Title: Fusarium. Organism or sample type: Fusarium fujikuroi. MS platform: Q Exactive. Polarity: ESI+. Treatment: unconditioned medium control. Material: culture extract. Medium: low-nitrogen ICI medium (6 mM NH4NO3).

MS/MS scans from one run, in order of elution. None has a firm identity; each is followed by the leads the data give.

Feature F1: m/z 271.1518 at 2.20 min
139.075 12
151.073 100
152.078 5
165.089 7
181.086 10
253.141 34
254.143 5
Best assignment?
Candidate ion formulas, none certain: C12H24NaO5+ (80% of fragment height). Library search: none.

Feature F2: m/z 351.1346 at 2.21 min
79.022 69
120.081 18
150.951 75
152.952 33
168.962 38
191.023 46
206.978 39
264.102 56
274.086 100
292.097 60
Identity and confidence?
Small ions: 120.081 C8H10N+. Possible markers: 120.081 (phenylalanine immonium). No confident formula. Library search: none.

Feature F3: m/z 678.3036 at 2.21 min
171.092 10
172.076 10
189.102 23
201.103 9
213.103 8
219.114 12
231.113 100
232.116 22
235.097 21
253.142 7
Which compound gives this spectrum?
Small ions: 171.092 C11H11N2+. No confident formula. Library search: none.

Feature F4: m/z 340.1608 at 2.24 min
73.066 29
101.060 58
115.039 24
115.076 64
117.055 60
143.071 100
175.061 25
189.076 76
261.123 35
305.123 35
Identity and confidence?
Best ion formula, uncertain: C13H26NO9+. This ion alone may not settle the call.
Assigned peaks: 73.066 C4H9O+; 101.060 C5H9O2+; 115.039 C5H7O3+; 115.076 C6H11O2+; 117.055 C5H9O3+; 143.071 C7H11O3+; 175.061 C7H11O5+; 189.076 C8H13O5+; 305.123 C13H21O8+ (loss of H2O + NH3)

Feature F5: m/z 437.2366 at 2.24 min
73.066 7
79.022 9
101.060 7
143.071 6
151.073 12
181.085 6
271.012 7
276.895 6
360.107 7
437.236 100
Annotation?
Small ions: 101.060 C5H9O2+, 73.066 C4H9O+. No confident formula. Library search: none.

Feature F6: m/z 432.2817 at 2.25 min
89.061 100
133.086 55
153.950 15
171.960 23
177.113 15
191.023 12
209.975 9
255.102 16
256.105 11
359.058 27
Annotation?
Tentatively Nonaethylene glycol, OCCOCCOCCOCCOCCOCCOCCOCCOCCO (C18H38O10, [M+NH4]+). A better scan would help confirm this.
Assigned peaks: 89.061 C4H9O2+; 133.086 C6H13O3+; 177.113 C8H17O4+
Ranked candidates for C18H38O10 [M+NH4]+: Nonaethylene glycol, OCCOCCOCCOCCOCCOCCOCCOCCOCCO, p=0.61; other, p=0.39

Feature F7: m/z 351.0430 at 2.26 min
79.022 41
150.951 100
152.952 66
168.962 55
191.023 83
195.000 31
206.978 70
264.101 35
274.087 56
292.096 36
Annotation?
No confident formula. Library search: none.

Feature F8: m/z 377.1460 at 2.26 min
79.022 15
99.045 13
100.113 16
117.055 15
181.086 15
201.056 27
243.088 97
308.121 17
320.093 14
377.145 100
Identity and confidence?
Tentatively Riboflavin, Cc1cc2nc3c(=O)[nH]c(=O)nc-3n(CC(O)C(O)C(O)CO)c2cc1C (C17H20N4O6, [M+H]+).
Assigned peaks: 99.045 C5H7O2+; 100.113 C6H14N+; 117.055 C5H9O3+; 181.086 C10H13O3+; 201.056 C12H9O3+; 377.145 C17H21N4O6+ precursor
Ranked candidates for C17H20N4O6 [M+H]+: Riboflavin, Cc1cc2nc3c(=O)[nH]c(=O)nc-3n(CC(O)C(O)C(O)CO)c2cc1C, p=0.61; Cc1ccc2c(nc3c(=O)[nH]c(=O)nc-3n2CC(O)C(O)C(O)CO)c1C, p=0.11; other, p=0.28

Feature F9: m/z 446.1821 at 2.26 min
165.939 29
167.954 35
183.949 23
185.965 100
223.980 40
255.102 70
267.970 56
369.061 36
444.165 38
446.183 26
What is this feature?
No confident formula. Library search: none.

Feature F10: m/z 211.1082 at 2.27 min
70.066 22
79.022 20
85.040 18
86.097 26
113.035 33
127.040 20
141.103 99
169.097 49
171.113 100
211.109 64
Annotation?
Best ion formula, uncertain: C10H15N2O3+. This ion alone may not settle the call.
Assigned peaks: 70.066 C4H8N+; 85.040 C3H5N2O+; 86.097 C5H12N+; 113.035 C4H5N2O2+ (loss of C6H10O); 127.040 C6H7O3+ (loss of C4H8N2); 141.103 C7H13N2O+ (loss of C3H2O2); 169.097 C8H13N2O2+ (loss of C2H2O); 211.109 C10H15N2O3+ precursor

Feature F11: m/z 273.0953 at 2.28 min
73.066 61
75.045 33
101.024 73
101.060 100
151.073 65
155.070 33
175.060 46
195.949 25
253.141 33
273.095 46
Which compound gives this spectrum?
Small ions: 101.060 C5H9O2+, 101.024 C4H5O3+, 75.045 C3H7O2+, 73.066 C4H9O+. No confident formula. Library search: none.

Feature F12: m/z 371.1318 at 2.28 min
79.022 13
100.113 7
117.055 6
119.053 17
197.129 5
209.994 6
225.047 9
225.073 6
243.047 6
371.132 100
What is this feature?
Losses from the precursor: C6H10O4 to 225.073. Small ions: 117.055 C5H9O3+, 100.113 C6H14N+. No confident formula. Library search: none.

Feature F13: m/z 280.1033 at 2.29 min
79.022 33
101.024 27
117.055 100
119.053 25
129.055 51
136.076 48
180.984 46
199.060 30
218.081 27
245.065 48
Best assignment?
Best ion formula, uncertain: C10H18NO8+.
Assigned peaks: 101.024 C4H5O3+; 117.055 C5H9O3+; 129.055 C6H9O3+; 199.060 C9H11O5+ (loss of CH7NO3); 245.065 C10H13O7+ (loss of H2O + NH3)

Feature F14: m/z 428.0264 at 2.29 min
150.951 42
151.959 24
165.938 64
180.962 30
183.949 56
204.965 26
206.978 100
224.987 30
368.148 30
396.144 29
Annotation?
Likely inorganic or metal-containing ion.

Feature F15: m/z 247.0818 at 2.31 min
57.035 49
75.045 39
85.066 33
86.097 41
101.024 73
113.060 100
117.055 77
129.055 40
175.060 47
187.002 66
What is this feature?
Losses from the precursor: C6H10O4 to 101.024. Small ions: 117.055 C5H9O3+, 101.024 C4H5O3+, 85.066 C5H9O+, 75.045 C3H7O2+, 57.035 C3H5O+. Candidate ion formulas, none certain: C11H11N4O3+ (71% of fragment height). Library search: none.

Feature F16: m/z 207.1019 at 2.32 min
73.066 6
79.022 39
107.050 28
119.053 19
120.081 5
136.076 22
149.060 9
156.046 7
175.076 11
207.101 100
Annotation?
Losses from the precursor: CH4O to 175.076. Small ions: 107.050 C7H7O+, 73.066 C4H9O+. No confident formula. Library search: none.

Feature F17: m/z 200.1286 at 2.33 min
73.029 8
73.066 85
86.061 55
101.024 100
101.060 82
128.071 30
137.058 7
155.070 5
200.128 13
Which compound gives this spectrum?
Best ion formula, uncertain: C10H18NO3+.
Assigned peaks: 73.029 C3H5O2+; 73.066 C4H9O+; 86.061 C4H8NO+; 101.024 C4H5O3+ (loss of C6H13N); 101.060 C5H9O2+ (loss of C5H9NO); 128.071 C6H10NO2+ (loss of C4H8O); 155.070 C8H11O3+ (loss of C2H7N); 200.128 C10H18NO3+ precursor

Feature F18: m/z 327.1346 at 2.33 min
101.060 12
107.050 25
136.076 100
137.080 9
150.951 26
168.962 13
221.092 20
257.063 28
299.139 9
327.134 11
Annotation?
Small ions: 107.050 C7H7O+, 101.060 C5H9O2+. Candidate ion formulas, none certain: C18H19N2O4+ (64% of fragment height). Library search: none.

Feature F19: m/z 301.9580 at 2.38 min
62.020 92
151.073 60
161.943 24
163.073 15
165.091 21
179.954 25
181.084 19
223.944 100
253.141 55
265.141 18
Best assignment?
No confident formula. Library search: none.

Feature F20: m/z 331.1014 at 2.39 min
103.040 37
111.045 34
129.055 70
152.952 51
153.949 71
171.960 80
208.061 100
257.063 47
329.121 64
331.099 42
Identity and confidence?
Small ions: 111.045 C6H7O2+, 103.040 C4H7O3+. No confident formula. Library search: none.

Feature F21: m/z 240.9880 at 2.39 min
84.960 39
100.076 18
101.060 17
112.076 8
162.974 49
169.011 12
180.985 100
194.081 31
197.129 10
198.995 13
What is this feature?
No confident formula. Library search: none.

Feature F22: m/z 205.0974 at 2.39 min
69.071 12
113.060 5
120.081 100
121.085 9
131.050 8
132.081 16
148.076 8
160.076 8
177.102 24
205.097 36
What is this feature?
[M+H]+ of C11H12N2O2; a weak lead is O=C1CNC(=O)C(Cc2ccccc2)N1 or something close to it.
Assigned peaks: 69.071 C5H9+; 113.060 C6H9O2+ (loss of C5H4N2); 120.081 C8H10N+ (loss of C3H3NO2); 131.050 C9H7O+ (loss of C2H6N2O); 132.081 C9H10N+ (loss of C2H3NO2); 148.076 C9H10NO+ (loss of C2H3NO); 160.076 C10H10NO+ (loss of CH3NO); 177.102 C10H13N2O+ (loss of CO)
Ranked candidates for C11H12N2O2 [M+H]+: O=C1CNC(=O)C(Cc2ccccc2)N1, p=0.55; other, p=0.45

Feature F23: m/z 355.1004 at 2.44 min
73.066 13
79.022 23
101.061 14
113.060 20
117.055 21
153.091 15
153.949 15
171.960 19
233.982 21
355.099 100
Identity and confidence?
Small ions: 117.055 C5H9O3+, 101.061 C5H9O2+, 73.066 C4H9O+. No confident formula. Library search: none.

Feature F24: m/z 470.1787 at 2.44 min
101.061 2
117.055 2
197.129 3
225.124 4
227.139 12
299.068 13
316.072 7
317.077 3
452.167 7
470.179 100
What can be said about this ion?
Composition C23H29NNaO8+; not identified further. This ion alone may not settle the call.

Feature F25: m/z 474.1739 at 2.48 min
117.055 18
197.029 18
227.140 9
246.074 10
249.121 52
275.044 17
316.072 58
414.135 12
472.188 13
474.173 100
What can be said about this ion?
Small ions: 117.055 C5H9O3+. No confident formula. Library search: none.

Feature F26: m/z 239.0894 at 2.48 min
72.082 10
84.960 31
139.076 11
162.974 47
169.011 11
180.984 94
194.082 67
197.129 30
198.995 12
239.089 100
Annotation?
No confident formula. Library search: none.

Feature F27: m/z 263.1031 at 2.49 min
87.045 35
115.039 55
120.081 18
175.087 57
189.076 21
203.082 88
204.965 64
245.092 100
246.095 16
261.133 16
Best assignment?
[M+H]+ of C13H14N2O4; a weak lead is O=C(O)CC1NC(=O)C(Cc2ccccc2)NC1=O or something close to it.
Assigned peaks: 87.045 C4H7O2+; 115.039 C5H7O3+; 120.081 C8H10N+; 175.087 C10H11N2O+ (loss of C3H4O3); 203.082 C11H11N2O2+ (loss of C2H4O2); 245.092 C13H13N2O3+ (loss of H2O)
Ranked candidates for C13H14N2O4 [M+H]+: O=C(O)CC1NC(=O)C(Cc2ccccc2)NC1=O, p=0.42; other, p=0.58

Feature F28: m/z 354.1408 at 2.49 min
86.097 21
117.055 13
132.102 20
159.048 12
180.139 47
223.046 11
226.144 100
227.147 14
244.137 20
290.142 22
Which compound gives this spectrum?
Small ions: 117.055 C5H9O3+, 86.097 C5H12N+. Possible markers: 86.097 (leucine or isoleucine immonium). No confident formula. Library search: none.

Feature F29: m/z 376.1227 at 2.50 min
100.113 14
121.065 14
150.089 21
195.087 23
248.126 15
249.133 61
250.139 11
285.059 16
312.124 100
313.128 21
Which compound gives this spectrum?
Best ion formula, uncertain: C15H22NO10+. A better scan would help confirm this.

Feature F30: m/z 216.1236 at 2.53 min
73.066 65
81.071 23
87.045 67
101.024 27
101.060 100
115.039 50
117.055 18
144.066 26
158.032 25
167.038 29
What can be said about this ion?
Best ion formula, uncertain: C10H18NO4+. This spectrum alone may not be enough to confirm it.
Assigned peaks: 73.066 C4H9O+; 81.071 C6H9+; 87.045 C4H7O2+; 101.024 C4H5O3+; 101.060 C5H9O2+; 115.039 C5H7O3+; 117.055 C5H9O3+ (loss of C5H9NO); 144.066 C6H10NO3+ (loss of C4H8O)
